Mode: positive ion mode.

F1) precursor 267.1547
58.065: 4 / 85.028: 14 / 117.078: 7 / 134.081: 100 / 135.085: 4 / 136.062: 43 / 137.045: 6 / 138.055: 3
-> Possibly a dimer of the ion at 134.081. Low-mass fragments fit 134.081 C5H12NO3+. Retention 0.9 min.

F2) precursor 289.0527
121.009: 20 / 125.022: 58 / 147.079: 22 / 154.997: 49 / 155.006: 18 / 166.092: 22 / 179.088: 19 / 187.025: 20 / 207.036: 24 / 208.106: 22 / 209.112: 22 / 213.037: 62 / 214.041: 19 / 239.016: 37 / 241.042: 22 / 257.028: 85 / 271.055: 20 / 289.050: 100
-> Unassigned. Retention 1.0 min.

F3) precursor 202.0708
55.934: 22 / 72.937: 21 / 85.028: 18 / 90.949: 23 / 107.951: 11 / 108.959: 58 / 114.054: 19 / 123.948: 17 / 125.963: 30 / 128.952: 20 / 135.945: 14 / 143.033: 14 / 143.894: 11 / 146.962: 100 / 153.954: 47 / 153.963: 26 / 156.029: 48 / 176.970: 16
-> Best ion formula, uncertain: C8H12NO5+. Some main peaks are unassigned, so the spectrum may be mixed. Retention 1.1 min.

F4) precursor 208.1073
104.049: 19 C7H6N+ / 119.060: 14 C7H7N2+ / 131.039: 18 / 131.062: 50 / 134.058: 14 / 134.062: 15 / 148.063: 80 C8H8N2O+• / 149.046: 16 C8H7NO2+• / 149.069: 15 / 151.064: 21 / 151.080: 20 / 159.055: 41 C9H7N2O+ / 166.085: 15 / 176.057: 59 C9H8N2O2+• / 177.062: 13 / 191.082: 37 C10H11N2O2+ / 193.088: 21 / 208.108: 100 precursor
-> Best ion formula, uncertain: C10H14N3O2+. Retention 1.1 min.

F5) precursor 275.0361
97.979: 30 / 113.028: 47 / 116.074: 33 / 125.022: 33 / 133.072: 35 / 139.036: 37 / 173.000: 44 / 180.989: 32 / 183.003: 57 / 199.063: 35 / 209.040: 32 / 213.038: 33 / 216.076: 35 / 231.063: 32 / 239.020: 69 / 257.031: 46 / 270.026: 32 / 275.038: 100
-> No annotation. Retention 1.4 min.

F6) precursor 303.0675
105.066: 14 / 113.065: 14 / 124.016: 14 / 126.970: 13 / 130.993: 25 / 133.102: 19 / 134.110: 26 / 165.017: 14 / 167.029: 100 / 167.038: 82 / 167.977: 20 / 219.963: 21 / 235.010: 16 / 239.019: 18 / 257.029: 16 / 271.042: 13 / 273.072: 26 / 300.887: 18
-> Mass differences fit CH4O to 271.042. Retention 1.4 min.

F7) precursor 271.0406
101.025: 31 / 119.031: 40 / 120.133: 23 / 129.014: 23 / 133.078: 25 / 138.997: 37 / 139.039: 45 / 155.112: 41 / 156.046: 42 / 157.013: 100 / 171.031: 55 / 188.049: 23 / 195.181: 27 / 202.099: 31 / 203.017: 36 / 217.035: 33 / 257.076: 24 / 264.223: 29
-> Mass differences fit C5H8O4 to 138.997. Low-mass fragments fit 139.039 C7H7O3+. Retention 1.5 min.

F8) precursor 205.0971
91.054: 20 C7H7+ / 95.036: 13 C5H5NO+• / 115.054: 28 C9H7+ / 115.063: 9 / 117.061: 12 / 118.065: 88 C8H8N+ / 127.039: 8 / 130.066: 17 C9H8N+ / 132.081: 19 C9H10N+ / 137.042: 11 / 143.075: 49 / 144.079: 16 / 144.088: 12 / 146.060: 100 C9H8NO+ / 159.091: 8 C10H11N2+ / 176.980: 8 / 188.070: 47 C11H10NO2+ / 188.082: 23
-> Tentatively Tryptophan, NC(Cc1c[nH]c2ccccc12)C(=O)O (C11H12N2O2, [M+H]+). Class: Indoles and derivatives. Retention 1.5 min.
Possible structures for C11H12N2O2 [M+H]+ (probability): Tryptophan, NC(Cc1c[nH]c2ccccc12)C(=O)O: 0.58; none of these: 0.42

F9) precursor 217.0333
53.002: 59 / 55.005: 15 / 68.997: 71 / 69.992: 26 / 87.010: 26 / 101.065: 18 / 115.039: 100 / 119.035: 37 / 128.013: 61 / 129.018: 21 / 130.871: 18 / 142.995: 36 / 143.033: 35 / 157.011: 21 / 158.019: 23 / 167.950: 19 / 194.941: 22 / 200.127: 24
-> Mass differences fit C2H2O3 to 143.033. Low-mass fragments fit 115.039 C5H7O3+. Retention 1.6 min.

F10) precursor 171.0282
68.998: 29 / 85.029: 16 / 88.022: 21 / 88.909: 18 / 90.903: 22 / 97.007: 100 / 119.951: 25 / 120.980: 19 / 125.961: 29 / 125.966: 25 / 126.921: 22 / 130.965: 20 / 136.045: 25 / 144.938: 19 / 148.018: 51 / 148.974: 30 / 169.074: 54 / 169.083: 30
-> Mass differences fit C3H2O3 to 85.029. Low-mass fragments fit 85.029 C4H5O2+. Retention 1.9 min.

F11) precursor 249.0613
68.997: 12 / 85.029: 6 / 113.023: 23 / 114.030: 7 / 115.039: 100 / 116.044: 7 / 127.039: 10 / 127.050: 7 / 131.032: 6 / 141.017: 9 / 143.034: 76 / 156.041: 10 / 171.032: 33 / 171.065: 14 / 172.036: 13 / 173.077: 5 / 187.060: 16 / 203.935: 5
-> Ranked ion formulas (unconfirmed): C10H9N4O4+, score 0.63. The first would be C10H8N4O4 as [M+H]+. Assuming C10H9N4O4+: fragment formulas: 187.060 C9H7N4O+, 143.034 C6H7O4+, 141.017 C6H5O4+, 127.039 C6H7O3+, 114.030 C3H4N3O2+, 113.023 C5H5O3+, 85.029 C4H5O2+, 68.997 C3HO2+. Retention 2.8 min.

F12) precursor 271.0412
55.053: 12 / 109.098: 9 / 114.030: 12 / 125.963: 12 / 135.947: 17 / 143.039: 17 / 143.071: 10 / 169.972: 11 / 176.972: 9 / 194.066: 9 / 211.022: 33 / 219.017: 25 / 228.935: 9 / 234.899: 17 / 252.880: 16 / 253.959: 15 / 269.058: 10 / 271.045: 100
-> Low-mass fragments fit 55.053 C4H7+. Retention 2.8 min.

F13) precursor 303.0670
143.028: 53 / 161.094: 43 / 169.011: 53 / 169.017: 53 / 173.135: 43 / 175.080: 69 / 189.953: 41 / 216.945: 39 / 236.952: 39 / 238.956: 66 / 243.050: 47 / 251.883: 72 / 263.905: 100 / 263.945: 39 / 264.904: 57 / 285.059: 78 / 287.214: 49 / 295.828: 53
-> Not annotated. Retention 2.9 min.

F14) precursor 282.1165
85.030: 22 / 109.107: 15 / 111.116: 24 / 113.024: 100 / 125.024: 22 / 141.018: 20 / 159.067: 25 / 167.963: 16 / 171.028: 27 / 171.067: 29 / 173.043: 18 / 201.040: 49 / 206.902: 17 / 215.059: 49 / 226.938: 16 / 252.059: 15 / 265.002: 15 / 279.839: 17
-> Low-mass fragments fit 111.116 C8H15+. Retention 4.9 min.

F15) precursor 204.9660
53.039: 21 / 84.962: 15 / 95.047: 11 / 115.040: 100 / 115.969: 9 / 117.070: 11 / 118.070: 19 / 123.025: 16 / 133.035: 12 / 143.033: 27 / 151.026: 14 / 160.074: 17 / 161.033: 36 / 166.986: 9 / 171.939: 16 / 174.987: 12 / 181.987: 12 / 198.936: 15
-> Not annotated. Retention 5.3 min.

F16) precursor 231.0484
68.996: 8 C3HO2+ / 75.044: 8 C3H7O2+ / 102.090: 14 / 112.040: 10 / 115.039: 100 C5H7O3+ / 129.950: 10 / 143.034: 25 C6H7O4+ / 146.961: 11 / 149.035: 14 / 154.983: 8 / 167.946: 8 / 167.977: 8 / 171.029: 27 C7H7O5+ / 171.043: 10 / 178.967: 8 / 180.092: 9 / 181.102: 8 / 202.971: 12
-> Ion C9H11O7+, likely [M+H]+ of C9H10O7; structure open. A better scan would help confirm this. Retention 5.4 min.
Possible structures for C9H10O7 [M+H]+ (probability): dimethyl (2S)-4-methoxy-5-oxo-2H-furan-2,3-dicarboxylate, COC(=O)C1=C(OC)C(=O)OC1C(=O)OC: 0.11; none of these: 0.89

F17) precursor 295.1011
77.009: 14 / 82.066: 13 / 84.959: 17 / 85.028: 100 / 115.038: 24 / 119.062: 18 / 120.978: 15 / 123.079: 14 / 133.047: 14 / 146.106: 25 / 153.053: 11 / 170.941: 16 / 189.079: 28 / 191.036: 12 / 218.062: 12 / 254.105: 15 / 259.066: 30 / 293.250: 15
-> Best ion formula, uncertain: C11H19O9+. This ion alone may not settle the call. Some main peaks are unassigned, so the spectrum may be mixed. Retention 5.5 min.

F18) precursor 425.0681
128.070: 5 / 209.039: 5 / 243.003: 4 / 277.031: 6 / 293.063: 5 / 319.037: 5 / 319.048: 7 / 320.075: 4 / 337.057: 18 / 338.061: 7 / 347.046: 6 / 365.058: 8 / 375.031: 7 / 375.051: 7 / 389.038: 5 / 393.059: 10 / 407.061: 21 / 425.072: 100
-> Ranked ion formulas (unconfirmed): C19H16ClF2N2O5+, score 0.08. Retention 6.0 min.

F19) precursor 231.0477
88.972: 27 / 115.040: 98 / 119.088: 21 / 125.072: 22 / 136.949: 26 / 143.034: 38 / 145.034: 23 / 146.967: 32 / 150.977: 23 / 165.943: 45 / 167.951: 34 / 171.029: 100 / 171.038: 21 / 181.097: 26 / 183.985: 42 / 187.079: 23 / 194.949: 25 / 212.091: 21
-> No annotation. Retention 6.3 min.

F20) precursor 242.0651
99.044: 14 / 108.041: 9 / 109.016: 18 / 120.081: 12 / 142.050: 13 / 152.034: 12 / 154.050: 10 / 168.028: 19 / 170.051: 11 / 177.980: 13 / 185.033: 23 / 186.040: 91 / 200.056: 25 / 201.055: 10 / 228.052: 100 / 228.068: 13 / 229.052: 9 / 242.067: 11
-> Low-mass fragments fit 142.050 C6H8NO3+. Retention 6.6 min.

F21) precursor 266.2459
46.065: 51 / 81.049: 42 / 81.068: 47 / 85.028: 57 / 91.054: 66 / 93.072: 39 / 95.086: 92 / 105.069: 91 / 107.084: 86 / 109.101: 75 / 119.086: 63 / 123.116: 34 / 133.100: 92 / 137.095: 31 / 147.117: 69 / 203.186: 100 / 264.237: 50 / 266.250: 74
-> Low-mass fragments fit 123.116 C9H15+, 109.101 C8H13+, 46.065 C2H8N+. Retention 6.7 min.

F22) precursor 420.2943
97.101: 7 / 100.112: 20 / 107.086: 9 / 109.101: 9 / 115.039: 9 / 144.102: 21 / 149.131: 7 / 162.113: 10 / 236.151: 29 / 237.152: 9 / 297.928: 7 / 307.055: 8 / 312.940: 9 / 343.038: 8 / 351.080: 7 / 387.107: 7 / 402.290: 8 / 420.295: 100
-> Low-mass fragments fit 144.102 C7H14NO2+, 115.039 C5H7O3+, 109.101 C8H13+, 107.086 C8H11+, 100.112 C6H14N+, 97.101 C7H13+. Retention 6.8 min.

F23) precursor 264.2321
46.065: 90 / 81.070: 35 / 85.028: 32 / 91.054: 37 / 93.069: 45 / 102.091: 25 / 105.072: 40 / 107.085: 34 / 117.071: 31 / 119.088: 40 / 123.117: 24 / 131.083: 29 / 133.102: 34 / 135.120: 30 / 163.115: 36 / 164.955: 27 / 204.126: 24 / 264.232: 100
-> Best ion formula, uncertain: C17H30NO+. Retention 6.8 min.

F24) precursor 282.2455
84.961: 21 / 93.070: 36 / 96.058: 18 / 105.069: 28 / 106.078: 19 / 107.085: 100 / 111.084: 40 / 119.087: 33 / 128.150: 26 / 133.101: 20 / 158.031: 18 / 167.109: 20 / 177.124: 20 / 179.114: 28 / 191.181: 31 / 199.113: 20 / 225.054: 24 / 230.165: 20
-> Unknown. Retention 6.9 min.

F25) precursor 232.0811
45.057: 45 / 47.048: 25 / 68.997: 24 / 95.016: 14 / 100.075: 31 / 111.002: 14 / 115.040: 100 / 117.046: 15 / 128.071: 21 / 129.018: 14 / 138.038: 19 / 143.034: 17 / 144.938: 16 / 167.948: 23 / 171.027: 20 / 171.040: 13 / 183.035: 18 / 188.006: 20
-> Best ion formula, uncertain: C9H14NO6+. Retention 7.2 min.

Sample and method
Sample origin: Dictyotales
Mass spectrometer: UHPLC-ESI-MS qTof
Preparation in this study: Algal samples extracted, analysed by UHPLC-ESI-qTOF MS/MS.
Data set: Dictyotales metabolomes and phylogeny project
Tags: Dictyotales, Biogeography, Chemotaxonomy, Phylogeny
